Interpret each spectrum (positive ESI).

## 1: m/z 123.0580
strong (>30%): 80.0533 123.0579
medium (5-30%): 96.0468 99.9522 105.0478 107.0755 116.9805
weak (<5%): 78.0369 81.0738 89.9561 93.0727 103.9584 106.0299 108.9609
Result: Mass differences fit H2O to 105.0478, HCN to 96.0468, HNCO to 80.0533. Formula: undetermined. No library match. RT 9.3 min.

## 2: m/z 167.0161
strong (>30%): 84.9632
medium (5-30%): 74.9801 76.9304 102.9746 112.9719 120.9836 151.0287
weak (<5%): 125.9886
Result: Likely inorganic or metal-containing ion. RT 10.3 min.

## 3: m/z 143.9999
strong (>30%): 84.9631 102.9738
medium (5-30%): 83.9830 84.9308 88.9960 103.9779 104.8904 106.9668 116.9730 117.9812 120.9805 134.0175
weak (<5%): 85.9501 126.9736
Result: Likely inorganic or metal-containing ion. RT 9.3 min.

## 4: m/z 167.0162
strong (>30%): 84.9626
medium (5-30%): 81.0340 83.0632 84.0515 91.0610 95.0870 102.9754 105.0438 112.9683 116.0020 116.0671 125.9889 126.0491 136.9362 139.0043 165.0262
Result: Likely inorganic or metal-containing ion. This scan alone may not settle the call. RT 9.7 min.

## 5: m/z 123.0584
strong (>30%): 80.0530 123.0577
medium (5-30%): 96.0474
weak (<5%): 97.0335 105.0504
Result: Mass differences fit HCN to 96.0474, HNCO to 80.0530. Formula: undetermined. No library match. RT 10.1 min.

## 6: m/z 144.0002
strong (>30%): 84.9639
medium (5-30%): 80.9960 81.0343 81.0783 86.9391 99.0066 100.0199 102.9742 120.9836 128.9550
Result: Likely inorganic or metal-containing ion. RT 10.3 min.

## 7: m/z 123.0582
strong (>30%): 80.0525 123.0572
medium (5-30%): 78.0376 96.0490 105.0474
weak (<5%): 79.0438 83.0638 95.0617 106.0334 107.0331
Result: Mass differences fit H2O to 105.0474, HNCO to 80.0525, CH3NO to 78.0376. Formula: undetermined. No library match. RT 10.5 min.

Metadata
Organism or sample type: Mus musculus
Instrument: maXis
Sample: material: heart tissue; health: acute Trypanosoma cruzi infection (Chagas disease)
Dataset: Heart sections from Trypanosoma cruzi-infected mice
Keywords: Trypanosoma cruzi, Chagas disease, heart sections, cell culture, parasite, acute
